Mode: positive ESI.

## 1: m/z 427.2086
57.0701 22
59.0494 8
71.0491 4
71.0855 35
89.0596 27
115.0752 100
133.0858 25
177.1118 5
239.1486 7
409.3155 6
Tentative composition C20H36KO7+. This ion alone may not settle the call. Confidence 0.53. It comes off at 6.1 min.
Fragment ions: 57.0701 C4H9+; 59.0494 C3H7O+; 71.0491 C4H7O+; 71.0855 C5H11+; 89.0596 C4H9O2+; 115.0752 C6H11O2+; 177.1118 C8H17O4+; 239.1486 C10H23O6+

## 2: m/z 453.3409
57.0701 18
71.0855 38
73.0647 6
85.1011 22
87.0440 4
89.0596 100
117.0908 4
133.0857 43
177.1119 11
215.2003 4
[M+H]+ of C23H48O8; best candidate, uncertain: CCCCCCCCCOCCOCCOCCOCCOCCOCCOCCO. Class: Organooxygen compounds. Confidence 0.55. It comes off at 6.1 min.
Fragment ions: 57.0701 C4H9+; 71.0855 C5H11+; 73.0647 C4H9O+; 85.1011 C6H13+; 89.0596 C4H9O2+; 177.1119 C8H17O4+
Ranked candidates for C23H48O8 [M+H]+: CCCCCCCCCOCCOCCOCCOCCOCCOCCOCCO 55%; CC(C)CCCCCCOCCOCCOCCOCCOCCOCCOCCO (in silico) 3%; not listed 42%

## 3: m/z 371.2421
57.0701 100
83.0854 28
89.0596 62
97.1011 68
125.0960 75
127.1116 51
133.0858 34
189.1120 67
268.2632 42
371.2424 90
Tentative composition C20H35O6+. Confidence 0.88. It comes off at 6.1 min.
Fragment ions: 57.0701 C4H9+; 83.0854 C6H11+; 89.0596 C4H9O2+; 97.1011 C7H13+; 125.0960 C8H13O+; 127.1116 C8H15O+; 189.1120 C9H17O4+; 371.2424 C20H35O6+ (precursor)

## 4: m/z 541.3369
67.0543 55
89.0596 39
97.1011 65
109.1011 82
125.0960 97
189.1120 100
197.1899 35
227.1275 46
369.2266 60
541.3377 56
Tentative composition C29H49O9+. This scan alone may not settle the call. Confidence 0.76. It comes off at 6.1 min.
Fragment ions: 67.0543 C5H7+; 89.0596 C4H9O2+; 97.1011 C7H13+; 109.1011 C8H13+; 125.0960 C8H13O+; 189.1120 C9H17O4+; 197.1899 C13H25O+; 227.1275 C12H19O4+; 369.2266 C20H33O6+; 541.3377 C29H49O9+ (precursor)

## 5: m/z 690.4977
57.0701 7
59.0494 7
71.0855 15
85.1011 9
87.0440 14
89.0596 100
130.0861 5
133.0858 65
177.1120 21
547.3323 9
[M+NH4]+ of C33H68O13; best candidate, uncertain: CCCCCCCCCOCCOCCOCCOCCOCCOCCOCCOCCOCCOCCOCCOCCO. Class: Organooxygen compounds. Confidence 0.53. It comes off at 6.1 min.
Fragment ions: 57.0701 C4H9+; 59.0494 C3H7O+; 71.0855 C5H11+; 85.1011 C6H13+; 87.0440 C4H7O2+; 89.0596 C4H9O2+; 177.1120 C8H17O4+; 547.3323 C24H51O13+
Ranked candidates for C33H68O13 [M+NH4]+: CCCCCCCCCOCCOCCOCCOCCOCCOCCOCCOCCOCCOCCOCCOCCO 53%; not listed 47%

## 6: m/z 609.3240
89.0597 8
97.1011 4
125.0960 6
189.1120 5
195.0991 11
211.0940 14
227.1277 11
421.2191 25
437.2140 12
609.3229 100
Tentative composition C30H50NaO11+. It comes off at 6.1 min.
Fragment ions: 89.0597 C4H9O2+; 97.1011 C7H13+; 125.0960 C8H13O+; 189.1120 C9H17O4+; 195.0991 C9H16NaO3+; 211.0940 C9H16NaO4+; 227.1277 C12H19O4+; 421.2191 C21H34NaO7+; 437.2140 C21H34NaO8+; 609.3229 C30H50NaO11+ (precursor)

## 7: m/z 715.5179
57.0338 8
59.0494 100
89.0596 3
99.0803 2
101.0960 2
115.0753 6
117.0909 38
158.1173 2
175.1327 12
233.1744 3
Likely PPG (12), CC(O)COC(C)COC(C)COC(C)COC(C)COC(C)COC(C)COC(C)COC(C)COC(C)COC(C)COC(C)CO or a close isomer (C36H74O13, [M+H]+). Class: Organooxygen compounds. Confidence 0.89. It comes off at 6.1 min.
Fragment ions: 57.0338 C3H5O+; 59.0494 C3H7O+; 115.0753 C6H11O2+; 117.0909 C6H13O2+; 175.1327 C9H19O3+
Ranked candidates for C36H74O13 [M+H]+: PPG (12), CC(O)COC(C)COC(C)COC(C)COC(C)COC(C)COC(C)COC(C)COC(C)COC(C)COC(C)COC(C)CO 43%; not listed 57%

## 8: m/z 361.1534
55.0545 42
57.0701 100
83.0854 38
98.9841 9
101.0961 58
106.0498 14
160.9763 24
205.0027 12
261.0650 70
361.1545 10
Formula candidates: C14H25N4O5S+ 0.14. Small ions: 106.0498 C3H8NO3+, 101.0961 C6H13O+, 83.0854 C6H11+, 57.0701 C4H9+, 55.0545 C4H7+. It comes off at 6.1 min.

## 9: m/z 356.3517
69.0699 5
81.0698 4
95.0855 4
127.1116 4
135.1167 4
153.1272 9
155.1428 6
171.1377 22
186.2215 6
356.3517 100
Tentative composition C22H46NO2+. This scan alone may not settle the call. Confidence 0.77. It comes off at 6.1 min.
Fragment ions: 69.0699 C5H9+; 81.0698 C6H9+; 95.0855 C7H11+; 127.1116 C8H15O+; 135.1167 C10H15+; 153.1272 C10H17O+; 155.1428 C10H19O+; 171.1377 C10H19O2+; 186.2215 C12H28N+; 356.3517 C22H46NO2+ (precursor)

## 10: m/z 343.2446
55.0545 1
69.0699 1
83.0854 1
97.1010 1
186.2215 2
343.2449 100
Ion C17H36NaO5+, likely [M+Na]+ of C17H36O5; structure open. Class: Organooxygen compounds. This ion alone may not settle the call. Confidence 0.91. It comes off at 6.1 min.
Fragment ions: 55.0545 C4H7+; 69.0699 C5H9+; 83.0854 C6H11+; 97.1010 C7H13+; 343.2449 C17H36NaO5+ (precursor)

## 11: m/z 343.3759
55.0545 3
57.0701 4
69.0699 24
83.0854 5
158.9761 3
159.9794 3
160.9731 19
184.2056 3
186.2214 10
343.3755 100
Small ions: 83.0854 C6H11+, 69.0699 C5H9+, 57.0701 C4H9+, 55.0545 C4H7+. It comes off at 6.0 min.

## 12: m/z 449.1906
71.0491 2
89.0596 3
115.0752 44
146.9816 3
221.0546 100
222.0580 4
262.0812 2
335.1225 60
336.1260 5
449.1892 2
Ion C18H35NaO9P+, likely [M+Na]+ of C18H35O9P; structure open. Confidence 0.70. It comes off at 6.1 min.
Fragment ions: 115.0752 C6H11O2+; 221.0546 C6H15NaO5P+; 335.1225 C12H25NaO7P+; 449.1892 C18H35NaO9P+ (precursor)
Ranked candidates for C18H35O9P [M+Na]+: CCCCOCCOP(=O)(OCCOC(=O)CCC)OCCOC(=O)CCC (in silico) 13%; CCCCOCCOP(=O)(OCCOC(=O)C(C)C)OCCOC(=O)C(C)C (in silico) 6%; not listed 81%

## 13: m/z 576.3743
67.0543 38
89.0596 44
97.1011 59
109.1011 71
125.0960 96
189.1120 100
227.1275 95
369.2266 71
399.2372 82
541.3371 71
Tentative composition C29H54NO10+. It comes off at 6.1 min.
Fragment ions: 67.0543 C5H7+; 89.0596 C4H9O2+; 97.1011 C7H13+; 109.1011 C8H13+; 125.0960 C8H13O+; 189.1120 C9H17O4+; 227.1275 C12H19O4+; 369.2266 C20H33O6+; 399.2372 C21H35O7+; 541.3371 C29H49O9+ (loss of H2O + NH3)

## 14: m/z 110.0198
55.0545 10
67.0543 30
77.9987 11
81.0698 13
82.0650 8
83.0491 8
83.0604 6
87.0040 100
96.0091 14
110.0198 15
No annotation. It comes off at 6.1 min.

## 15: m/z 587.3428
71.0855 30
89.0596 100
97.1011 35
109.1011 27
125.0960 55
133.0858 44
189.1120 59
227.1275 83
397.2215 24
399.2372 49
Tentative composition C30H51O11+. Confidence 0.62. It comes off at 6.1 min.
Fragment ions: 71.0855 C5H11+; 89.0596 C4H9O2+; 97.1011 C7H13+; 109.1011 C8H13+; 125.0960 C8H13O+; 189.1120 C9H17O4+; 227.1275 C12H19O4+; 397.2215 C21H33O7+; 399.2372 C21H35O7+

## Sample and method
Source given for the study: built environment
Mass spectrometer: Q Exactive
Sample metadata: material: linoleum surface swab; method: C18 positive ESI Q Exactive Plus; surface location: elevatorFloor; setting: research building; extract: 50% ethanol
Dataset: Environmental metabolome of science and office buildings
Tags: built environment
